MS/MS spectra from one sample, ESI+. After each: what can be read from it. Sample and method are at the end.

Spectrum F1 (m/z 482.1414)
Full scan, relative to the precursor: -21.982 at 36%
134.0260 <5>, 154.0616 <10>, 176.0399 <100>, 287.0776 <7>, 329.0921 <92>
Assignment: No annotation. It comes off at 5.7 min.

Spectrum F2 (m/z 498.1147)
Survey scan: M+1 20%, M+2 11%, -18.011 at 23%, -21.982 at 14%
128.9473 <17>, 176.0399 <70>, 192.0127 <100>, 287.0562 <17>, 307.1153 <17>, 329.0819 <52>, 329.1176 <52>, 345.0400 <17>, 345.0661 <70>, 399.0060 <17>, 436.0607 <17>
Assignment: Ranked ion formulas (unconfirmed): C24H24N3O5S2+ (score 0.11, explains 94%). It comes off at 5.7 min.

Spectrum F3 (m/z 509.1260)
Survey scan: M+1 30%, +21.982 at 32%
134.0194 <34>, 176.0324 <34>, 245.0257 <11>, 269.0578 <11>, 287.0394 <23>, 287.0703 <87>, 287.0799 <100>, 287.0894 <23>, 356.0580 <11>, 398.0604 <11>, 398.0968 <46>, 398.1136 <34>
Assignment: Ranked ion formulas (unconfirmed): C27H25O8S+ (score 0.18, explains 100%). It comes off at 5.6 min.

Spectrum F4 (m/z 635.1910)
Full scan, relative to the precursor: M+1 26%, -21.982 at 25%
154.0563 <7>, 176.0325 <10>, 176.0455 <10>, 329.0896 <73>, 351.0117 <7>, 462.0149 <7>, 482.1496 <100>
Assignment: Not annotated. It comes off at 5.7 min.

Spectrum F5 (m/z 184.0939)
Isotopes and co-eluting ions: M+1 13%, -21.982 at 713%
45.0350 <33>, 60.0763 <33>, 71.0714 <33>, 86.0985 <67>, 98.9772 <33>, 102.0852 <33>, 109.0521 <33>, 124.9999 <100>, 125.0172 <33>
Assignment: Composition C7H15NNaO3+; not identified further. Another ion of the same compound would help confirm this. Some main peaks are unassigned, so the spectrum may be mixed. It comes off at 5.7 min.

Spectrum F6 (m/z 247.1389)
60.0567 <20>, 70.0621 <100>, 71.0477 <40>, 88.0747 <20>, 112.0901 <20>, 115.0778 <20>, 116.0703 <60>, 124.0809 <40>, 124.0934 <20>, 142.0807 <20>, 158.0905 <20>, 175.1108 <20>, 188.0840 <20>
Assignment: Tentative composition C9H19N4O4+. A better scan would help confirm this. It comes off at 5.7 min.

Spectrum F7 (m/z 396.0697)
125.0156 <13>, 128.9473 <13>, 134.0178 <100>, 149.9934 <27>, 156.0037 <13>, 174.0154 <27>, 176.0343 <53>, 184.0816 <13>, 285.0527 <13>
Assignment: Ranked ion formulas (unconfirmed): C12H18N3O10S+ (score 0.11, explains 92%). It comes off at 5.7 min.

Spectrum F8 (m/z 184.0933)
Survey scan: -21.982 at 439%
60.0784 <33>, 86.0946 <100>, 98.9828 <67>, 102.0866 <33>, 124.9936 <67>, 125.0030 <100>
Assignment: Composition C7H15NNaO3+; not identified further. Another ion of the same compound would help confirm this. Some main peaks are unassigned, so the spectrum may be mixed. It comes off at 5.7 min.

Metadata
Species: Homo sapiens
Instrument: ABI Sciex 6600 TripleTOF
Run details: material: Cultured cells; genotype: circLARP2 knockout; strain: PLC/PRF/5 (PLC) hepatocellular carcinoma cell line; chromatography: HILIC; ACQUITY UPLC BEH Amide (100 x 2.1mm,1.7um)
Data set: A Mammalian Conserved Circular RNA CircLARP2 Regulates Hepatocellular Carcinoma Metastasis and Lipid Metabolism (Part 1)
